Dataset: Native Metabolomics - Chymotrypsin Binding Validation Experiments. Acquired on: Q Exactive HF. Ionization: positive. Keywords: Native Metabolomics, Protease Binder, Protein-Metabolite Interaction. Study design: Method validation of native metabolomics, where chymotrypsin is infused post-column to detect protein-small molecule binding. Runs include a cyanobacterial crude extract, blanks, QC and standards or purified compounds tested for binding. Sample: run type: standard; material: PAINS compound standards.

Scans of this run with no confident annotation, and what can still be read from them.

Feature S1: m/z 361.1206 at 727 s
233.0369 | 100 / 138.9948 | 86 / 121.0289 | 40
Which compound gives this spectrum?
Likely Fenofibrate, CC(C)OC(=O)C(C)(C)Oc1ccc(C(=O)c2ccc(Cl)cc2)cc1 (C20H21ClO4, [M+H]+). Likely class: Benzene and substituted derivatives.
Ranked candidates for C20H21ClO4 [M+H]+: 71% Fenofibrate, CC(C)OC(=O)C(C)(C)Oc1ccc(C(=O)c2ccc(Cl)cc2)cc1; 5% propyl 2-[4-(4-chlorobenzoyl)phenoxy]-2-methylpropanoate, CCCOC(=O)C(C)(C)Oc1ccc(C(=O)c2ccc(Cl)cc2)cc1; 3% CC(C)OC(=O)C(C)(C)Oc1ccc(C(=O)c2cccc(Cl)c2)cc1; 21% other
Annotated peaks: 121.0289: C7H5O2+; 138.9948: C7H4ClO+; 233.0369: C13H10ClO2+

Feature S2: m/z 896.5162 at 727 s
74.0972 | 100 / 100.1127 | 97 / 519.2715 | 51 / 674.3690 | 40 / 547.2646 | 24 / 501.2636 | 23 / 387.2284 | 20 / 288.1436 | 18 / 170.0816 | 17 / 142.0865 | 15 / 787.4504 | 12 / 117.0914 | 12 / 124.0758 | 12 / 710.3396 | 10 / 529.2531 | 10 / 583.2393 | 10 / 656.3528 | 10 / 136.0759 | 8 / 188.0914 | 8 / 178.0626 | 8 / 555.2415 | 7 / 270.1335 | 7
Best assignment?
Fragments with one fitting formula: 170.0816 C8H12NO3+, 142.0865 C7H12NO2+, 136.0759 C8H10NO+, 124.0758 C7H10NO+, 117.0914 C6H13O2+, 100.1127 C6H14N+, 74.0972 C4H12N+.

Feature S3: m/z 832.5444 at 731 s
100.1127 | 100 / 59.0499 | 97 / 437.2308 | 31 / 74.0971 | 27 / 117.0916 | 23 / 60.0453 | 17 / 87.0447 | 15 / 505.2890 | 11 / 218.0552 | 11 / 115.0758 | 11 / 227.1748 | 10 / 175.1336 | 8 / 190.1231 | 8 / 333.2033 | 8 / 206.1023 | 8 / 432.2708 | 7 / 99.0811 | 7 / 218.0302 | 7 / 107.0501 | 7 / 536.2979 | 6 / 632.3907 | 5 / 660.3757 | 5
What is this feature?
Fragments with one fitting formula: 117.0916 C6H13O2+, 115.0758 C6H11O2+, 100.1127 C6H14N+, 99.0811 C6H11O+, 87.0447 C4H7O2+, 74.0971 C4H12N+.
